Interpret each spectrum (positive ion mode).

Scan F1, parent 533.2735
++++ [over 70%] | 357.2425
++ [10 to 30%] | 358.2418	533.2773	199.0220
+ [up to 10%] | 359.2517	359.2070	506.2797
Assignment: C27H42NaO9+; most likely C27H42O9 as [M+Na]+. No structure assigned. Likely class: Steroids and steroid derivatives. Retention time: 5.0 min.
Ranked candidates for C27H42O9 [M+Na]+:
- 17alpha-hydroxypregnanolone glucuronide, CC(=O)C1(O)CCC2C3CCC4CC(OC5OC(C(=O)O)C(O)C(O)C5O)CCC4(C)C3CCC21C, p=8%
- CC12CCC(O)CC1CCC1C2CCC2(C)C(C(=O)COC3OC(C(=O)O)C(O)C(O)C3O)CCC12, p=6%
- not listed, p=86%
Peaks:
- 199.0220: C6H8NaO6+
- 357.2425: C21H34NaO3+
- 533.2773: C27H42NaO9+ precursor

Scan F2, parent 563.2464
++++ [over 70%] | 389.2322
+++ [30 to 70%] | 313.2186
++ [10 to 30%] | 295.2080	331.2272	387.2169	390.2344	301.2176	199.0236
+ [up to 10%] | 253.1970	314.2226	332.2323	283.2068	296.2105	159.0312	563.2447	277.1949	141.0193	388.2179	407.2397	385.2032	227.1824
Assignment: C27H40NaO11+; most likely C27H40O11 as [M+Na]+. No structure assigned. This scan alone may not settle the call. Retention time: 4.0 min.
Ranked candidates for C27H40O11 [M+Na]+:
- Tetrahydroaldosterone-3-glucuronide, CC12CCC(OC3OC(C(=O)O)C(O)C(O)C3O)CC1CCC1C2C2CC3(C(O)O2)C(C(=O)CO)CCC13, p=13%
- CC12CCC(O)CC1CCC1C2C(=O)CC2(C)C1CCC2(O)C(=O)COC1OC(C(=O)O)C(O)C(O)C1O, p=10%
- not listed, p=77%
Peaks:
- 141.0193: C6H5O4+
- 159.0312: C6H7O5+
- 227.1824: C17H23+
- 387.2169: C21H32NaO5+
- 563.2447: C27H40NaO11+ precursor

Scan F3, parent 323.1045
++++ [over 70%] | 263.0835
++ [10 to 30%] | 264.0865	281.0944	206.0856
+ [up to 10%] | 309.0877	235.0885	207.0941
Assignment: Tentatively COC(=O)c1cc2c([nH]c3ccccc32)c(-c2ccc(CO)o2)n1 (C18H14N2O4, [M+H]+). Retention time: 4.9 min.
Ranked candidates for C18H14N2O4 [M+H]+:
- COC(=O)c1cc2c([nH]c3ccccc32)c(-c2ccc(CO)o2)n1, p=63%
- not listed, p=37%
Peaks:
- 207.0941: C14H11N2+
- 235.0885: C15H11N2O+
- 263.0835: C16H11N2O2+
- 281.0944: C16H13N2O3+
- 309.0877: C17H13N2O4+

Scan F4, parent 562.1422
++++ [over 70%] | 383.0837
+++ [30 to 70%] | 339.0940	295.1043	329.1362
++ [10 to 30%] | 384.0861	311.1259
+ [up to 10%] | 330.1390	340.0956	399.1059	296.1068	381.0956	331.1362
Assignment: Formula candidates: C26H28NO11S+ (score 0.09, explains 97%). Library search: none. Retention time: 1.5 min.

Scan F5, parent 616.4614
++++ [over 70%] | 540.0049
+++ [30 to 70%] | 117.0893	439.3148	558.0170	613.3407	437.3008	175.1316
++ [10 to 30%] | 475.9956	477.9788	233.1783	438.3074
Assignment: Best ion formula, uncertain: C30H66NO11+. This scan alone may not settle the call. Much of the strong signal is not assigned to this ion. Retention time: 5.6 min.

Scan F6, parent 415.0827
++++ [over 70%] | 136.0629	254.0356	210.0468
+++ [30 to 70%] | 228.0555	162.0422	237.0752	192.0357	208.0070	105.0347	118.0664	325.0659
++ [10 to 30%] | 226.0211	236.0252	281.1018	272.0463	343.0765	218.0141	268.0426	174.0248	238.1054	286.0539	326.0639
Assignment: By mass alone: 118.0664 C8H8N+. Formula candidates: C16H19N2O9S+ (score 0.25, explains 100%). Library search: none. Retention time: 1.3 min.

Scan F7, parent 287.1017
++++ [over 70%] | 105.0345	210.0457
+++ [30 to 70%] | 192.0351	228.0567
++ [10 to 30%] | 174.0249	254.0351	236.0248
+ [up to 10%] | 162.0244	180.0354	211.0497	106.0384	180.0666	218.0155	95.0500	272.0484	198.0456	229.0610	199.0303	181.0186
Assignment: [M+Na]+ of C13H16N2O4: Phenylacetylglutamine, NC(=O)CCC(NC(=O)Cc1ccccc1)C(=O)O. Much of the strong signal is not assigned to this ion. Retention time: 1.4 min.

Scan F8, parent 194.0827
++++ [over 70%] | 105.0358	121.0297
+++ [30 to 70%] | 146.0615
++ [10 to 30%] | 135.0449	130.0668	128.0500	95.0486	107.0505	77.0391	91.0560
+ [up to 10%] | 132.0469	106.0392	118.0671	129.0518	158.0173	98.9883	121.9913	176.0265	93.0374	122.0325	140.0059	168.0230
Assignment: C10H12NO3+; most likely C10H11NO3 as [M+H]+. No structure assigned. Retention time: 2.6 min.
Ranked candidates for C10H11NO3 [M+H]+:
- Betamipron, O=C(O)CCNC(=O)c1ccccc1, p=21%
- 2-amino-4-oxo-4-phenylbutanoic acid, NC(CC(=O)c1ccccc1)C(=O)O, p=10%
- not listed, p=69%
Peaks:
- 77.0391: C6H5+
- 91.0560: C7H7+
- 95.0486: C6H7O+
- 105.0358: C7H5O+
- 107.0505: C7H7O+
- 118.0671: C8H8N+
- 121.0297: C7H5O2+
- 128.0500: C9H6N+
- 130.0668: C9H8N+
- 132.0469: C8H6NO+
- 135.0449: C8H7O2+
- 146.0615: C9H8NO+

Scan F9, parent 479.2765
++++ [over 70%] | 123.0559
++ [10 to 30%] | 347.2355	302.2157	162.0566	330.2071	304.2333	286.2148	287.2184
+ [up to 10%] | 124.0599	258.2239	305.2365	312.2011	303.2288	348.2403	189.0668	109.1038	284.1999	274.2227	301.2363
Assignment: Best ion formula, uncertain: C25H39N2O7+. Retention time: 5.3 min.
Peaks:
- 123.0559: C6H7N2O+
- 162.0566: C9H8NO2+
- 189.0668: C10H9N2O2+
- 258.2239: C18H28N+
- 302.2157: C19H28NO2+
- 303.2288: C15H31N2O4+
- 305.2365: C16H33O5+
- 312.2011: C20H26NO2+
- 347.2355: C20H31N2O3+

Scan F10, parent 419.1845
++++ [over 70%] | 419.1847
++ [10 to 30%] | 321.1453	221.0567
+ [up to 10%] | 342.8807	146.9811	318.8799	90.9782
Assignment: Formula candidates: C21H27N2O7+ (score 0.19, explains 60%). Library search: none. Retention time: 6.8 min.

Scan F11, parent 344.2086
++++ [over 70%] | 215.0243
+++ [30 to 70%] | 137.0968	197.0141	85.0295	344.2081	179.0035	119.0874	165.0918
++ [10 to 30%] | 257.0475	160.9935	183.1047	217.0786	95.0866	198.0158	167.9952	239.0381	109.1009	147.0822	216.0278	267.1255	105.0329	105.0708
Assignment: Best ion formula, uncertain: C17H30NO6+. This scan alone may not settle the call. Retention time: 3.1 min.

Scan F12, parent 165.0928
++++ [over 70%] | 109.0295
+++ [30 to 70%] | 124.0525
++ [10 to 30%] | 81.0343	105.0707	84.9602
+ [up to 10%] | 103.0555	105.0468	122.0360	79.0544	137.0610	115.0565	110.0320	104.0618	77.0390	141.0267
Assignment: C10H13O2+; most likely C10H12O2 as [M+H]+. No structure assigned. Retention time: 3.7 min.
Peaks:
- 77.0390: C6H5+
- 79.0544: C6H7+
- 81.0343: C5H5O+
- 103.0555: C8H7+
- 105.0707: C8H9+
- 109.0295: C6H5O2+
- 115.0565: C9H7+
- 137.0610: C8H9O2+

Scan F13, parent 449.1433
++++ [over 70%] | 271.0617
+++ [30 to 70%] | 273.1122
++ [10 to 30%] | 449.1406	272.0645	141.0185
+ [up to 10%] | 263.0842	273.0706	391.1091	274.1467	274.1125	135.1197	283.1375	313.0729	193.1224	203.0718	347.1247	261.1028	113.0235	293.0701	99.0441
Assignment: C20H26NaO10+; most likely C20H26O10 as [M+Na]+. No structure assigned. Another ion of the same compound would help confirm this. Retention time: 3.5 min.
Peaks:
- 203.0718: C12H11O3+
- 271.0617: C13H12NaO5+
- 273.1122: C14H18NaO4+
- 283.1375: C18H19O3+
- 293.0701: C14H13O7+
- 449.1406: C20H26NaO10+ precursor

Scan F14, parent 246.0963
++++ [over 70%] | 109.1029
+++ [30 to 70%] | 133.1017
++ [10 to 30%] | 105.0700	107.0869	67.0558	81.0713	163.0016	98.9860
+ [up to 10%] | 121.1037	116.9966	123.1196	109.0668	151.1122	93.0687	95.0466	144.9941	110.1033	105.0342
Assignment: Formula candidates: C14H16NOS+ (score 0.71, explains 67%); C11H14F2NO3+ (score 0.17, explains 63%). Top candidate: [M+H]+ of C14H15NOS. Under C14H16NOS+: fragments: 133.1017 C10H13+, 121.1037 C9H13+, 109.1029 C8H13+, 109.0668 C7H9O+, 107.0869 C8H11+, 105.0700 C8H9+, 105.0342 C7H5O+, 81.0713 C6H9+, 67.0558 C5H7+. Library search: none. Retention time: 4.1 min.

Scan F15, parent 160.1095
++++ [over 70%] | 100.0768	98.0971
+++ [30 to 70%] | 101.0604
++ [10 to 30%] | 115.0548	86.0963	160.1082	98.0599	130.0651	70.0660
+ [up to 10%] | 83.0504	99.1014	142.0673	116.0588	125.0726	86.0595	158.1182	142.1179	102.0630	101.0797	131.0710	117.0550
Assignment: C6H14N3O2+; most likely C6H13N3O2 as [M+H]+. No structure assigned. Retention time: 0.4 min.
Ranked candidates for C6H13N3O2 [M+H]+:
- delta-guanidinovaleric acid, N=C(N)NCCCCC(=O)O, p=50%
- not listed, p=50%
Peaks:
- 70.0660: C4H8N+
- 83.0504: C5H7O+
- 86.0595: C4H8NO+
- 86.0963: C5H12N+
- 98.0599: C5H8NO+
- 100.0768: C5H10NO+
- 101.0604: C5H9O2+
- 125.0726: C6H9N2O+
- 160.1082: C6H14N3O2+ precursor

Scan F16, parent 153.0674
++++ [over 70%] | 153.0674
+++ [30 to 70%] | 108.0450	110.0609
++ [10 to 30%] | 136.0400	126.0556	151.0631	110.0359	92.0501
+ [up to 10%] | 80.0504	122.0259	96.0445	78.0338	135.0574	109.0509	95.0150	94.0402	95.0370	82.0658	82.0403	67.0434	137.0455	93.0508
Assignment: [M+H]+ of C7H8N2O2, probably N1-Methyl-2-pyridone-5-carboxamide, Cn1cc(C(N)=O)ccc1=O. Likely class: Pyridines and derivatives. Retention time: 0.4 min.
Ranked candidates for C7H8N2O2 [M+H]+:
- N1-Methyl-2-pyridone-5-carboxamide, Cn1cc(C(N)=O)ccc1=O, p=87%
- not listed, p=13%
Peaks:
- 78.0338: C5H4N+
- 80.0504: C5H6N+
- 82.0658: C5H8N+
- 92.0501: C6H6N+
- 95.0150: C5H3O2+
- 96.0445: C5H6NO+
- 108.0450: C6H6NO+
- 110.0609: C6H8NO+
- 122.0259: C6H4NO2+
- 126.0556: C6H8NO2+
- 135.0574: C7H7N2O+
- 136.0400: C7H6NO2+

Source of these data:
Sample origin: Homo sapiens
Instrument: impact
Preparation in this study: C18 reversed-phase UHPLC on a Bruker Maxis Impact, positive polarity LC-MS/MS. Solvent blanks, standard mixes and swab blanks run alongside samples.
This injection: method: C18 RP-UHPLC, positive mode, Bruker Maxis Impact; clinical group: type 1 diabetes; material: Urine
Project: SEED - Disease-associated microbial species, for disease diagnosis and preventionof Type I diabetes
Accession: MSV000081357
